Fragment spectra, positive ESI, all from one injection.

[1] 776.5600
(184.036, 10) C4H11NO5P+
(294.302, 3)
(385.259, 37)
(392.249, 100)
(635.495, 3)
(651.525, 5)
(652.588, 5)
(758.499, 13)
Identity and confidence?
Composition C45H79NO7P+; not identified further. Class: Glycerophospholipids. This scan alone may not settle the call. Estimated probability 0.96. RT 21.4 min.

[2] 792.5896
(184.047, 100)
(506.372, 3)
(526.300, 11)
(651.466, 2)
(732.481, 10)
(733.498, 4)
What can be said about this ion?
Best ion formula, uncertain: C46H83NO7P+. This scan alone may not settle the call. RT 19.8 min.

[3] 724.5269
(266.253, 3)
(361.192, 33) C21H30O3P+
(364.160, 100)
(583.384, 3)
(706.436, 13)
Which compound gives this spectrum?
Best ion formula, uncertain: C41H75NO7P+. Class: Glycerophospholipids. This scan alone may not settle the call. Estimated probability 0.88. RT 20.2 min.

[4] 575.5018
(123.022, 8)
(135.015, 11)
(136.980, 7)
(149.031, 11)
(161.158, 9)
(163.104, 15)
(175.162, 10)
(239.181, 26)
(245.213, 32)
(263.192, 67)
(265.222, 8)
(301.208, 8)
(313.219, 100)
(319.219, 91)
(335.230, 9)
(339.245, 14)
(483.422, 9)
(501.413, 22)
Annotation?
Best ion formula, uncertain: C37H67O4+. This scan alone may not settle the call. Some main peaks are unassigned, so the spectrum may be mixed. RT 22.3 min.

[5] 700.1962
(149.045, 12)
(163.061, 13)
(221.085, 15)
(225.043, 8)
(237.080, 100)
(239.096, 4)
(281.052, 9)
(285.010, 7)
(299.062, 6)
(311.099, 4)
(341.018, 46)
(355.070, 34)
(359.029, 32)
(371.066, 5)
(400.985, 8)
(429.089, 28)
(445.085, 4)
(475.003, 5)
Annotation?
Likely siloxane background ion. Estimated probability 0.95. RT 19.5 min.

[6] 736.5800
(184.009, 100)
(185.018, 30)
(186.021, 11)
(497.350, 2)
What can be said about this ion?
Best ion formula, uncertain: C40H83NO8P+. This scan alone may not settle the call. RT 20.2 min.

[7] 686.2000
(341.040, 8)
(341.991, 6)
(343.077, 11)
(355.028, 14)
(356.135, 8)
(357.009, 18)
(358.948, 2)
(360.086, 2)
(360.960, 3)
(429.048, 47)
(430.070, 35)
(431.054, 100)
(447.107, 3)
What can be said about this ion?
Likely siloxane background ion. This scan alone may not settle the call. Estimated probability 0.93. RT 21.6 min.

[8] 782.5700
(184.024, 100) C7H6NO5+
(184.835, 4)
(597.472, 4)
(598.459, 17) C34H65NO5P+
(599.539, 6) C40H71O3+
(721.558, 10)
(722.485, 86) C41H71O8P+•
(723.472, 29)
What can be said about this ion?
Best ion formula, uncertain: C44H81NO8P+. This scan alone may not settle the call. Estimated probability 0.69. RT 19.3 min.

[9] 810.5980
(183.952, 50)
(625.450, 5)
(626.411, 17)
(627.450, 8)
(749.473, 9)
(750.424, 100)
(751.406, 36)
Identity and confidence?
Best ion formula, uncertain: C46H85NO8P+. Some main peaks are unassigned, so the spectrum may be mixed. RT 20.8 min.

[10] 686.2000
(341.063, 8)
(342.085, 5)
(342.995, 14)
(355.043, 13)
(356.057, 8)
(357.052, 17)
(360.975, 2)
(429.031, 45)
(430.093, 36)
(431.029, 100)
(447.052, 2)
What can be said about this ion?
Likely siloxane background ion. This scan alone may not settle the call. Estimated probability 0.93. RT 21.5 min.

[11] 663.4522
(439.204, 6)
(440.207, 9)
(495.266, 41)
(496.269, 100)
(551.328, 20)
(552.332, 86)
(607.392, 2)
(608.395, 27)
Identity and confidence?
[M+H]+ of C42H63O4P, probably Tris(2,4-di-tert-butylphenyl)phosphate, CC(C)(C)c1ccc(OP(=O)(Oc2ccc(C(C)(C)C)cc2C(C)(C)C)Oc2ccc(C(C)(C)C)cc2C(C)(C)C)c(C(C)(C)C)c1. RT 21.1 min.

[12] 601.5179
(93.070, 3) C7H9+
(95.085, 18) C7H11+
(97.101, 6) C7H13+
(107.086, 4) C8H11+
(109.101, 13) C8H13+
(121.101, 10) C9H13+
(123.117, 8) C9H15+
(135.117, 9) C10H15+
(137.133, 4) C10H17+
(149.133, 6) C11H17+
(163.148, 4) C12H19+
(245.227, 5) C18H29+
(247.242, 3) C18H31+
(263.237, 11) C18H31O+
(265.253, 6) C18H33O+
(527.484, 9) C36H63O2+ loss of C3H6O2
(545.494, 13) C36H65O3+ loss of C3H4O
(601.520, 100) C39H69O4+ (precursor)
Best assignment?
Best ion formula, uncertain: C39H69O4+. Estimated probability 0.85. RT 22.4 min.

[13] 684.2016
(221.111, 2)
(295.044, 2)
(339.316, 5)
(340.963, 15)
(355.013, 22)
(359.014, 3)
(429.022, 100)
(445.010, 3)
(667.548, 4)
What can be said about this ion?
Likely siloxane background ion. This scan alone may not settle the call. Estimated probability 0.93. RT 21.8 min.

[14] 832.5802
(146.982, 40) C2H5NaO4P+
(341.305, 6) C21H41O3+
(489.238, 4) C25H39NaO6P+
(627.535, 15)
(649.517, 100)
(773.510, 18) C43H75NaO8P+ loss of C3H9N
(832.583, 5) C46H84NNaO8P+ (precursor)
Best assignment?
A weak lead: PC 38:4, C46H84NO8P, [M+Na]+. Estimated probability 0.50. RT 20.6 min.

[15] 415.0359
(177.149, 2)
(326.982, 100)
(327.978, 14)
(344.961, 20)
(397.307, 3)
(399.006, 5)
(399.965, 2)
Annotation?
Likely inorganic or metal-containing ion. Estimated probability 0.80. RT 18.5 min.

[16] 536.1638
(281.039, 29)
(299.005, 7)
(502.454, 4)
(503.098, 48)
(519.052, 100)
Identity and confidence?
Likely siloxane background ion. This scan alone may not settle the call. Estimated probability 0.93. RT 18.4 min.

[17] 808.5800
(146.982, 56) C2H5NaO4P+
(465.238, 4)
(603.535, 30) C39H71O4+
(625.517, 100)
(749.509, 69) C41H75NaO8P+ loss of C3H9N
(808.583, 47) C44H84NNaO8P+ (precursor)
What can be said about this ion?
Best ion formula, uncertain: C44H84NNaO8P+. Class: Glycerophospholipids. Estimated probability 0.64. RT 20.8 min.

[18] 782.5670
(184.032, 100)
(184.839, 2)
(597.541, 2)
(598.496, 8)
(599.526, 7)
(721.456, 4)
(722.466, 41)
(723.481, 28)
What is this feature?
Best ion formula, uncertain: C44H81NO8P+. RT 18.9 min.

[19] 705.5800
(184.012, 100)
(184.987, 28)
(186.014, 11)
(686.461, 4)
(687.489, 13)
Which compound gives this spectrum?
Best ion formula, uncertain: C40H82O7P+. This scan alone may not settle the call. Estimated probability 0.59. RT 18.3 min.

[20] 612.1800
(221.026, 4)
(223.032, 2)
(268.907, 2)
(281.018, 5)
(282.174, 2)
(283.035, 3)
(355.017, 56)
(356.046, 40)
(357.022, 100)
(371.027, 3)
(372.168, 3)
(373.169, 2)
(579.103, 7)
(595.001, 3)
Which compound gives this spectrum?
Likely siloxane background ion. This scan alone may not settle the call. Estimated probability 0.82. RT 20.3 min.

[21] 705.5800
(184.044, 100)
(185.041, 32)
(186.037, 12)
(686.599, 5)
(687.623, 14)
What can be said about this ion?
Best ion formula, uncertain: C40H82O7P+. This scan alone may not settle the call. RT 18.2 min.

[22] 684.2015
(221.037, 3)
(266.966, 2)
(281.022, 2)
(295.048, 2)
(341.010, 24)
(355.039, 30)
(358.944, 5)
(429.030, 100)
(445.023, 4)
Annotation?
Likely siloxane background ion. This scan alone may not settle the call. Estimated probability 0.93. RT 21.5 min.

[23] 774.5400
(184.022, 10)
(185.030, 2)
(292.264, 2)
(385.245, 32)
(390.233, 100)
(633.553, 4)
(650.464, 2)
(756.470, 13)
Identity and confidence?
Composition C45H77NO7P+; not identified further. Class: Glycerophospholipids. This scan alone may not settle the call. Estimated probability 0.96. RT 19.8 min.

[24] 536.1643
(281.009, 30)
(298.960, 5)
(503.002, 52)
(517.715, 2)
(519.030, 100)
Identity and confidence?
Likely siloxane background ion. This scan alone may not settle the call. Estimated probability 0.93. RT 18.5 min.

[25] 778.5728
(294.272, 3)
(361.256, 8)
(387.248, 46)
(392.247, 100) C23H37O3P+•
(418.275, 31) C28H36NO2+
(510.260, 2)
(637.453, 9)
(760.501, 16)
Which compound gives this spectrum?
Composition C45H81NO7P+; not identified further. Class: Glycerophospholipids. This scan alone may not settle the call. Estimated probability 0.98. RT 21.9 min.

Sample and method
Species: Homo sapiens
MS platform: LTQ Velos ETD
Material: blood plasma
Clinical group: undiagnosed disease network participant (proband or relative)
Method: LC-MS/MS lipidomics, positive mode
Dataset: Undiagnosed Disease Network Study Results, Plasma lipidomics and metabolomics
